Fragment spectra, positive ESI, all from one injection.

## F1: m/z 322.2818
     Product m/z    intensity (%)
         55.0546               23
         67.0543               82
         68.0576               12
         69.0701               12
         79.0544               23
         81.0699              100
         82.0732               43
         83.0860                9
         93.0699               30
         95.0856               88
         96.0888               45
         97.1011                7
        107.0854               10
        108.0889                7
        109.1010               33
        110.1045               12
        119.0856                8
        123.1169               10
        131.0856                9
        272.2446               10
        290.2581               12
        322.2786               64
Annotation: Fragments with one fitting formula: 119.0856 C9H11+, 109.1010 C8H13+, 107.0854 C8H11+, 97.1011 C7H13+, 95.0856 C7H11+, 93.0699 C7H9+, 83.0860 C6H11+, 81.0699 C6H9+, 79.0544 C6H7+, 69.0701 C5H9+, 67.0543 C5H7+, 55.0546 C4H7+. It comes off at 0.1 min.

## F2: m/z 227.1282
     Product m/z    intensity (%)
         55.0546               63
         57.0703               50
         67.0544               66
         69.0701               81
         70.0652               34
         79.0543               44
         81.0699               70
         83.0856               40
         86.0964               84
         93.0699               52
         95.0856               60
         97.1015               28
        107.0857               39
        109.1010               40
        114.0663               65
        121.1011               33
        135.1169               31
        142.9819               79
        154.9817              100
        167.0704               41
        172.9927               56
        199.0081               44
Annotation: The ion at 114.0663 would be the monomer if this is a proton-bound dimer. Precursor loses C5H8O4 to 95.0856, C6H10O4 to 81.0699. Fragments with one fitting formula: 167.0704 C9H11O3+, 135.1169 C10H15+, 121.1011 C9H13+, 109.1010 C8H13+, 107.0857 C8H11+, 97.1015 C7H13+, 95.0856 C7H11+, 93.0699 C7H9+, 86.0964 C5H12N+, 83.0856 C6H11+, 81.0699 C6H9+, 79.0543 C6H7+, 70.0652 C4H8N+, 69.0701 C5H9+, 67.0544 C5H7+, 57.0703 C4H9+, 55.0546 C4H7+. It comes off at 0.6 min.

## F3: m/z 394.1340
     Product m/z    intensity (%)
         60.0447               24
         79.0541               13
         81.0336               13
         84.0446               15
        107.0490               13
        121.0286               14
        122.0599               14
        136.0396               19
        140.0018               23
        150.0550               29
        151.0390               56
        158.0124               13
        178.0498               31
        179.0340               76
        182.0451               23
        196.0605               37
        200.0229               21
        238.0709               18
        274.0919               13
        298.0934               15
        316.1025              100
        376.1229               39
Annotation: Tentatively CC(=O)NC1C(O)CC(O)(C(=O)O)OC1C(OC(C)=O)C(O)COC(C)=O or a related isomer (C15H23NO11, [M+H]+). It comes off at 0.6 min.
Structure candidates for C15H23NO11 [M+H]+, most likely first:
- 20% CC(=O)NC1C(O)CC(O)(C(=O)O)OC1C(OC(C)=O)C(O)COC(C)=O
- 14% CC(=O)NC1C(O)CC(O)(C(=O)O)OC1C(O)C(COC(C)=O)OC(C)=O
- 6% CC(=O)NC(C(O)CC(=O)C(=O)O)C(O)C(OC(C)=O)C(O)COC(C)=O
- 4% CC(=O)NC(C(O)CC(=O)C(=O)O)C(O)C(O)C(COC(C)=O)OC(C)=O
- 56% other
Peak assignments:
- m/z 60.0447 C2H6NO+
- m/z 79.0541 C6H7+
- m/z 81.0336 C5H5O+
- m/z 84.0446 C4H6NO+
- m/z 107.0490 C7H7O+
- m/z 121.0286 C7H5O2+
- m/z 122.0599 C7H8NO+
- m/z 136.0396 C7H6NO2+
- m/z 150.0550 C8H8NO2+
- m/z 151.0390 C8H7O3+
- m/z 178.0498 C9H8NO3+
- m/z 179.0340 C9H7O4+
- m/z 182.0451 C8H8NO4+
- m/z 196.0605 C9H10NO4+
- m/z 274.0919 C11H16NO7+
- m/z 316.1025 C13H18NO8+ (C2H6O3 lost)
- m/z 376.1229 C15H22NO10+ (H2O lost)

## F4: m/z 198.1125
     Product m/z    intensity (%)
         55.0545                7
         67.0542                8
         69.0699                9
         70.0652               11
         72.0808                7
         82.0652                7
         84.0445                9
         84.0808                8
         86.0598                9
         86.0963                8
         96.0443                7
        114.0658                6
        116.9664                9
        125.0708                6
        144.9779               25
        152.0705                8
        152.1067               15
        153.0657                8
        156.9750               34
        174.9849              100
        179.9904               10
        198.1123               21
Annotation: The ion is C10H16NO3+. Some main peaks are unassigned, so the spectrum may be mixed. It comes off at 0.7 min.

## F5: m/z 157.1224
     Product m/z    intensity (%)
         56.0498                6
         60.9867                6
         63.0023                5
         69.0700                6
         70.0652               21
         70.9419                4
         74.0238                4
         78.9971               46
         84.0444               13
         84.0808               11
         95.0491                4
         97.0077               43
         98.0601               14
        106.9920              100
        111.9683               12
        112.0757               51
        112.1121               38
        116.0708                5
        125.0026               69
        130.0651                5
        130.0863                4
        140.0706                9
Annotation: Fragments with one fitting formula: 112.1121 C7H14N+, 112.0757 C6H10NO+, 98.0601 C5H8NO+, 84.0808 C5H10N+, 84.0444 C4H6NO+, 69.0700 C5H9+. It comes off at 1.4 min.

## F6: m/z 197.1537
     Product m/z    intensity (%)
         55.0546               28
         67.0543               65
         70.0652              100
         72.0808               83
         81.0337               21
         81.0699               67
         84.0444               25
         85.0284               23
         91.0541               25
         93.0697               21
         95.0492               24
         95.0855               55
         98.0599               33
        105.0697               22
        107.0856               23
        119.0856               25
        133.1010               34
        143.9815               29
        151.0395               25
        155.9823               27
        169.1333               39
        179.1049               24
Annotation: Fragments with one fitting formula: 169.1333 C9H17N2O+, 107.0856 C8H11+, 95.0855 C7H11+, 95.0492 C6H7O+, 93.0697 C7H9+, 85.0284 C4H5O2+, 81.0699 C6H9+, 81.0337 C5H5O+, 67.0543 C5H7+, 55.0546 C4H7+. It comes off at 1.4 min.

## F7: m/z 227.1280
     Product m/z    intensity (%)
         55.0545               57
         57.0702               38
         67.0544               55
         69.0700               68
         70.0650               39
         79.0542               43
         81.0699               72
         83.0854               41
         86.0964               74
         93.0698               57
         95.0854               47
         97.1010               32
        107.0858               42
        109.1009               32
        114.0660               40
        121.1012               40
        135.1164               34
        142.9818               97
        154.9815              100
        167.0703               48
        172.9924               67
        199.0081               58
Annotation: Precursor loses C5H8O4 to 95.0854, C6H10O4 to 81.0699. Fragments with one fitting formula: 167.0703 C9H11O3+, 135.1164 C10H15+, 121.1012 C9H13+, 109.1009 C8H13+, 107.0858 C8H11+, 97.1010 C7H13+, 95.0854 C7H11+, 93.0698 C7H9+, 86.0964 C5H12N+, 83.0854 C6H11+, 81.0699 C6H9+, 79.0542 C6H7+, 70.0650 C4H8N+, 69.0700 C5H9+, 67.0544 C5H7+, 57.0702 C4H9+, 55.0545 C4H7+. It comes off at 1.8 min.

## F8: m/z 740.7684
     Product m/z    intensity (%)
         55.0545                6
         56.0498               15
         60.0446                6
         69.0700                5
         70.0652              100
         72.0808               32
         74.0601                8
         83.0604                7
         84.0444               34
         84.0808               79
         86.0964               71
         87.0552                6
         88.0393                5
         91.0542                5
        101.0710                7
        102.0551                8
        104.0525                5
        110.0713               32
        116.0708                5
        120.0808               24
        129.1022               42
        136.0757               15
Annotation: Fragments with one fitting formula: 136.0757 C8H10NO+, 129.1022 C6H13N2O+, 120.0808 C8H10N+, 116.0708 C5H10NO2+, 110.0713 C5H8N3+, 102.0551 C4H8NO2+, 101.0710 C4H9N2O+, 87.0552 C3H7N2O+, 86.0964 C5H12N+, 84.0808 C5H10N+, 84.0444 C4H6NO+, 83.0604 C4H7N2+, 74.0601 C3H8NO+, 72.0808 C4H10N+, 70.0652 C4H8N+, 69.0700 C5H9+, 60.0446 C2H6NO+, 56.0498 C3H6N+, 55.0545 C4H7+. It comes off at 2.5 min.

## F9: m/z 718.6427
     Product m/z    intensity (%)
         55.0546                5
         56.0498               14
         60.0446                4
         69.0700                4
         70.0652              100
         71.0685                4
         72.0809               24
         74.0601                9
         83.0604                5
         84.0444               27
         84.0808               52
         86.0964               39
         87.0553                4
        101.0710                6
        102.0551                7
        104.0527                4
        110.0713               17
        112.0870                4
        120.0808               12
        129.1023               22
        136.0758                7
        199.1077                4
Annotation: Fragments with one fitting formula: 136.0758 C8H10NO+, 129.1023 C6H13N2O+, 120.0808 C8H10N+, 110.0713 C5H8N3+, 102.0551 C4H8NO2+, 101.0710 C4H9N2O+, 86.0964 C5H12N+, 84.0808 C5H10N+, 84.0444 C4H6NO+, 83.0604 C4H7N2+, 74.0601 C3H8NO+, 72.0809 C4H10N+, 70.0652 C4H8N+, 56.0498 C3H6N+. It comes off at 2.6 min.

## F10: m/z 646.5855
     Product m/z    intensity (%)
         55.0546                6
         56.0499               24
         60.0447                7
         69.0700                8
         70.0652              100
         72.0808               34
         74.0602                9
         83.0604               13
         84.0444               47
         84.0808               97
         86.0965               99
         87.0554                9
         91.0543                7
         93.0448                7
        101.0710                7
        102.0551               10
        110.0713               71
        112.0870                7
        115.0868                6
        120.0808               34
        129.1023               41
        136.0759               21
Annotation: Fragments with one fitting formula: 136.0759 C8H10NO+, 129.1023 C6H13N2O+, 120.0808 C8H10N+, 115.0868 C5H11N2O+, 112.0870 C5H10N3+, 110.0713 C5H8N3+, 102.0551 C4H8NO2+, 101.0710 C4H9N2O+, 93.0448 C5H5N2+, 91.0543 C7H7+, 87.0554 C3H7N2O+, 86.0965 C5H12N+, 84.0808 C5H10N+, 84.0444 C4H6NO+, 83.0604 C4H7N2+, 74.0602 C3H8NO+, 72.0808 C4H10N+, 70.0652 C4H8N+, 69.0700 C5H9+, 60.0447 C2H6NO+, 56.0499 C3H6N+, 55.0546 C4H7+. It comes off at 2.6 min.

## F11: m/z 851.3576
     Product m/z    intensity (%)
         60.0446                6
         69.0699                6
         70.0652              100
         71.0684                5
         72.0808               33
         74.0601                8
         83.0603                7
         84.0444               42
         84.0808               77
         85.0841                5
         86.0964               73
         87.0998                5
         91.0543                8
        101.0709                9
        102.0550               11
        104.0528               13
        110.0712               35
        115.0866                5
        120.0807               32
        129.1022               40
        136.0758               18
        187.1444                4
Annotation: Fragments with one fitting formula: 136.0758 C8H10NO+, 129.1022 C6H13N2O+, 120.0807 C8H10N+, 115.0866 C5H11N2O+, 110.0712 C5H8N3+, 102.0550 C4H8NO2+, 101.0709 C4H9N2O+, 91.0543 C7H7+, 86.0964 C5H12N+, 84.0808 C5H10N+, 84.0444 C4H6NO+, 83.0603 C4H7N2+, 74.0601 C3H8NO+, 72.0808 C4H10N+, 70.0652 C4H8N+, 69.0699 C5H9+, 60.0446 C2H6NO+. It comes off at 2.7 min.

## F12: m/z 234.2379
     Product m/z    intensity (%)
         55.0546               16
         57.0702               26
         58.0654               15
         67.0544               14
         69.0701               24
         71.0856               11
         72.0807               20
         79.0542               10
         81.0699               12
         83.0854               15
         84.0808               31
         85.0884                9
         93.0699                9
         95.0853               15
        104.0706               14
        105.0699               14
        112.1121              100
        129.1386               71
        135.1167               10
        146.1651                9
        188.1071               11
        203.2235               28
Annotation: No annotation. It comes off at 2.8 min.

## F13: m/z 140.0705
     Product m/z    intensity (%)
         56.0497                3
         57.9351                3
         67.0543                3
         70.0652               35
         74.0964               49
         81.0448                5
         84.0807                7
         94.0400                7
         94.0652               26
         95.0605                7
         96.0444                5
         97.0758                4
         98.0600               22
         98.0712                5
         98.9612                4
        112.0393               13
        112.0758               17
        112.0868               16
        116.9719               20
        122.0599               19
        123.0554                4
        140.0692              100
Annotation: The ion is C7H10NO2+. It comes off at 3.0 min.
Peak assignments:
- m/z 56.0497 C3H6N+ (C4H4O2 lost)
- m/z 67.0543 C5H7+ (C2H3NO2 lost)
- m/z 70.0652 C4H8N+ (C3H2O2 lost)
- m/z 84.0807 C5H10N+ (C2O2 lost)
- m/z 94.0652 C6H8N+ (CH2O2 lost)
- m/z 96.0444 C5H6NO+ (C2H4O lost)
- m/z 98.0600 C5H8NO+ (C2H2O lost)
- m/z 112.0393 C5H6NO2+ (C2H4 lost)
- m/z 112.0758 C6H10NO+ (CO lost)
- m/z 122.0599 C7H8NO+ (H2O lost)
- m/z 140.0692 precursor

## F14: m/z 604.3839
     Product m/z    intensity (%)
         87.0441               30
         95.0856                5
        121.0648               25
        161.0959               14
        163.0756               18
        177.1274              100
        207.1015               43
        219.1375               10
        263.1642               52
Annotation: Likely Cc1cc(CCC(=O)OCCOCCOCCOC(=O)CCc2cc(C)c(O)c(C(C)(C)C)c2)cc(C(C)(C)C)c1O (C34H50O8, [M+NH4]+). It comes off at 3.1 min.
Structure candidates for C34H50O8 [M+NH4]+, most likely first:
- 84% Cc1cc(CCC(=O)OCCOCCOCCOC(=O)CCc2cc(C)c(O)c(C(C)(C)C)c2)cc(C(C)(C)C)c1O
- 16% other
Peak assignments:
- m/z 87.0441 C4H7O2+
- m/z 95.0856 C7H11+
- m/z 121.0648 C8H9O+
- m/z 161.0959 C11H13O+
- m/z 163.0756 C10H11O2+
- m/z 177.1274 C12H17O+ from *Cc1cc(C)c(O)c(C(C)(C)C)c1
- m/z 207.1015 C12H15O3+
- m/z 219.1375 C14H19O2+ from *C(=O)CCc1cc(C)c(O)c(C(C)(C)C)c1
- m/z 263.1642 C16H23O3+ from *CCOC(=O)CCc1cc(C)c(O)c(C(C)(C)C)c1

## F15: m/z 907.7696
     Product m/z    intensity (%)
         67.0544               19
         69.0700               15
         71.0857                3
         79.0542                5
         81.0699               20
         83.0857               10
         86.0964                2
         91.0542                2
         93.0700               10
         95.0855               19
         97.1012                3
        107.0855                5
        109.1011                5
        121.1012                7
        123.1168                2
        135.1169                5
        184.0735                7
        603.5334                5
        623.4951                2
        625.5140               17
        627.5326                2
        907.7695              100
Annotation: Fragments with one fitting formula: 135.1169 C10H15+, 123.1168 C9H15+, 121.1012 C9H13+, 109.1011 C8H13+, 107.0855 C8H11+, 97.1012 C7H13+, 95.0855 C7H11+, 93.0700 C7H9+, 91.0542 C7H7+, 86.0964 C5H12N+, 83.0857 C6H11+, 81.0699 C6H9+, 79.0542 C6H7+, 71.0857 C5H11+, 69.0700 C5H9+, 67.0544 C5H7+. It comes off at 4.6 min.

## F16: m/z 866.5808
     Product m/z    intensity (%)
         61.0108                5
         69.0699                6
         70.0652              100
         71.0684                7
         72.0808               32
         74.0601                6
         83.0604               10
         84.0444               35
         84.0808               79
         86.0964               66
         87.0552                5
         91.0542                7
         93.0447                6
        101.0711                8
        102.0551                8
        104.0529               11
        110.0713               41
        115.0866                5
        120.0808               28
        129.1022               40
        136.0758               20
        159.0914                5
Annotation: Fragments with one fitting formula: 136.0758 C8H10NO+, 129.1022 C6H13N2O+, 120.0808 C8H10N+, 110.0713 C5H8N3+, 102.0551 C4H8NO2+, 101.0711 C4H9N2O+, 93.0447 C5H5N2+, 91.0542 C7H7+, 86.0964 C5H12N+, 84.0808 C5H10N+, 84.0444 C4H6NO+, 83.0604 C4H7N2+, 74.0601 C3H8NO+, 72.0808 C4H10N+, 70.0652 C4H8N+, 69.0699 C5H9+. It comes off at 6.1 min.

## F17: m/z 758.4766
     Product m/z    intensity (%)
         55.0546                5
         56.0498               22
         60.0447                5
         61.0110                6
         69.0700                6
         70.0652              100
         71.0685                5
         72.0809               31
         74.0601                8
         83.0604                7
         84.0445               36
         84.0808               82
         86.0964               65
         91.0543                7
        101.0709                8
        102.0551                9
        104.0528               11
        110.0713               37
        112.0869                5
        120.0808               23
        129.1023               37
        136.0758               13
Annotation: Fragments with one fitting formula: 136.0758 C8H10NO+, 129.1023 C6H13N2O+, 120.0808 C8H10N+, 110.0713 C5H8N3+, 102.0551 C4H8NO2+, 101.0709 C4H9N2O+, 91.0543 C7H7+, 86.0964 C5H12N+, 84.0808 C5H10N+, 84.0445 C4H6NO+, 83.0604 C4H7N2+, 74.0601 C3H8NO+, 72.0809 C4H10N+, 70.0652 C4H8N+, 69.0700 C5H9+, 56.0498 C3H6N+, 55.0546 C4H7+. It comes off at 6.1 min.

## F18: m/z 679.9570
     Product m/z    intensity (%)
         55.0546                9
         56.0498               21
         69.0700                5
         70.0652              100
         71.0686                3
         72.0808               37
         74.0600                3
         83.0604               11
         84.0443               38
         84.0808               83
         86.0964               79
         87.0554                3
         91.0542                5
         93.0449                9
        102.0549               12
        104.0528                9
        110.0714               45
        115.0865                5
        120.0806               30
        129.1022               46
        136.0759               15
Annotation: Fragments with one fitting formula: 136.0759 C8H10NO+, 129.1022 C6H13N2O+, 120.0806 C8H10N+, 110.0714 C5H8N3+, 102.0549 C4H8NO2+, 93.0449 C5H5N2+, 86.0964 C5H12N+, 84.0808 C5H10N+, 84.0443 C4H6NO+, 83.0604 C4H7N2+, 72.0808 C4H10N+, 70.0652 C4H8N+, 56.0498 C3H6N+, 55.0546 C4H7+. It comes off at 6.1 min.

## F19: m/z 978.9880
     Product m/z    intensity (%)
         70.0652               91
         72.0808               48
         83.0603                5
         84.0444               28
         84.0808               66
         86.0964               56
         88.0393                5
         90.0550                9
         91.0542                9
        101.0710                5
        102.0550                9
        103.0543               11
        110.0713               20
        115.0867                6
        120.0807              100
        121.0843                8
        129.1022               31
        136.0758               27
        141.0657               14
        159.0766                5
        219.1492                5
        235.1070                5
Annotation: Fragments with one fitting formula: 159.0766 C6H11N2O3+, 141.0657 C6H9N2O2+, 136.0758 C8H10NO+, 129.1022 C6H13N2O+, 120.0807 C8H10N+, 115.0867 C5H11N2O+, 110.0713 C5H8N3+, 103.0543 C8H7+, 102.0550 C4H8NO2+, 101.0710 C4H9N2O+, 91.0542 C7H7+, 90.0550 C3H8NO2+, 88.0393 C3H6NO2+, 86.0964 C5H12N+, 84.0808 C5H10N+, 84.0444 C4H6NO+, 72.0808 C4H10N+, 70.0652 C4H8N+. It comes off at 6.1 min.

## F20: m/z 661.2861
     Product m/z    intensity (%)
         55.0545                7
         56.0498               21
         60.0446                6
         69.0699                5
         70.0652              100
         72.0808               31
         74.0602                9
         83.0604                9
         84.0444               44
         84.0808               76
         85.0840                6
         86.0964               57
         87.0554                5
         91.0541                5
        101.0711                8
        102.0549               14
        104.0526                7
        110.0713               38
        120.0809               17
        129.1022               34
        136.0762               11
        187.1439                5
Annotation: Tentative formulas, best first: C35H41N4O9+ (94% of fragment height). Fragments with one fitting formula: 136.0762 C8H10NO+, 129.1022 C6H13N2O+, 120.0809 C8H10N+, 110.0713 C5H8N3+, 102.0549 C4H8NO2+, 101.0711 C4H9N2O+, 91.0541 C7H7+, 86.0964 C5H12N+, 84.0808 C5H10N+, 84.0444 C4H6NO+, 83.0604 C4H7N2+, 74.0602 C3H8NO+, 72.0808 C4H10N+, 70.0652 C4H8N+, 60.0446 C2H6NO+, 56.0498 C3H6N+, 55.0545 C4H7+. It comes off at 6.2 min.

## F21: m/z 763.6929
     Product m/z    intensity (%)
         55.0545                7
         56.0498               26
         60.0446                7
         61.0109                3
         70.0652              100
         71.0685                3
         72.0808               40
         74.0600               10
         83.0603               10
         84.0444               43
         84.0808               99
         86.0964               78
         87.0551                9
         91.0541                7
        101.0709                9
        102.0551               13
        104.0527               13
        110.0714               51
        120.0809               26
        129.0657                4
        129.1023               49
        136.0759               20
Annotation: Fragments with one fitting formula: 136.0759 C8H10NO+, 129.1023 C6H13N2O+, 120.0809 C8H10N+, 110.0714 C5H8N3+, 102.0551 C4H8NO2+, 101.0709 C4H9N2O+, 91.0541 C7H7+, 87.0551 C3H7N2O+, 86.0964 C5H12N+, 84.0808 C5H10N+, 84.0444 C4H6NO+, 83.0603 C4H7N2+, 74.0600 C3H8NO+, 72.0808 C4H10N+, 70.0652 C4H8N+, 60.0446 C2H6NO+, 56.0498 C3H6N+, 55.0545 C4H7+. It comes off at 6.2 min.

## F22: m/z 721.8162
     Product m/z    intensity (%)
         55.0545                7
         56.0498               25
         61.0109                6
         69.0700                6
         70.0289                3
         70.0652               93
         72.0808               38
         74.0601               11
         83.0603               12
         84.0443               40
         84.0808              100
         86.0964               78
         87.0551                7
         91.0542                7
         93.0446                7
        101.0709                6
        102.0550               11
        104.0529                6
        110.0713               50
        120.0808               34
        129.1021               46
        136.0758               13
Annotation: Fragments with one fitting formula: 136.0758 C8H10NO+, 129.1021 C6H13N2O+, 120.0808 C8H10N+, 110.0713 C5H8N3+, 102.0550 C4H8NO2+, 101.0709 C4H9N2O+, 93.0446 C5H5N2+, 91.0542 C7H7+, 87.0551 C3H7N2O+, 86.0964 C5H12N+, 84.0808 C5H10N+, 84.0443 C4H6NO+, 83.0603 C4H7N2+, 74.0601 C3H8NO+, 72.0808 C4H10N+, 70.0652 C4H8N+, 69.0700 C5H9+, 56.0498 C3H6N+, 55.0545 C4H7+. It comes off at 6.2 min.

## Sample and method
Instrument: Q Exactive
Run type: blank
Method: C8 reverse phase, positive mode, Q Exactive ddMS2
Dataset: Mice GIMap Small-Intestine Positive
